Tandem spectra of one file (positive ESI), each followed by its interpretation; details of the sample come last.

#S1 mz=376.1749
- 320.112 <100> C16H18NO6+ (loss of C4H8)
- 376.172 <62> C20H26NO6+ (precursor)
- 264.050 <30> C12H10NO6+
- 263.047 <25>
- 91.054 <22> C7H7+
- 319.109 <19>
- 147.065 <18> C6H11O4+
- 359.232 <11>
- 129.054 <7> C6H9O3+
- 275.175 <6>
- 358.215 <6>
- 128.953 <5>
- 303.098 <4>
- 118.848 <4>
-> Tentative composition C20H26NO6+. A better scan would help confirm this. Observed at 344 s.

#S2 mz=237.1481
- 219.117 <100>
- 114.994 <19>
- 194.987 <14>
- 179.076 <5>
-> Ion formula C14H21O3+; adduct and structure open. A better scan would help confirm this. Some main peaks are unassigned, so the spectrum may be mixed. Observed at 374 s.

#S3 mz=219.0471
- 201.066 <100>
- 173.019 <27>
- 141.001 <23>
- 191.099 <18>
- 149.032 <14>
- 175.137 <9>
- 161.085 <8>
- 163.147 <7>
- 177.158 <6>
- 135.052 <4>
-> Ion formula C12H11O2S+; adduct and structure open. A better scan would help confirm this. Some main peaks are unassigned, so the spectrum may be mixed. Observed at 376 s.

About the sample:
Species: Homo sapiens
Acquired on: LTQ Orbitrap Velos
Preparation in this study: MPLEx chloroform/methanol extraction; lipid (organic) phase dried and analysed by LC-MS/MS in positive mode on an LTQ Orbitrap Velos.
Method: lipidomics, positive mode
Treatment: MERS-CoV delta16 mutant infection
Time: 12 hours
Material: Calu-3 2B4 cells
Dataset: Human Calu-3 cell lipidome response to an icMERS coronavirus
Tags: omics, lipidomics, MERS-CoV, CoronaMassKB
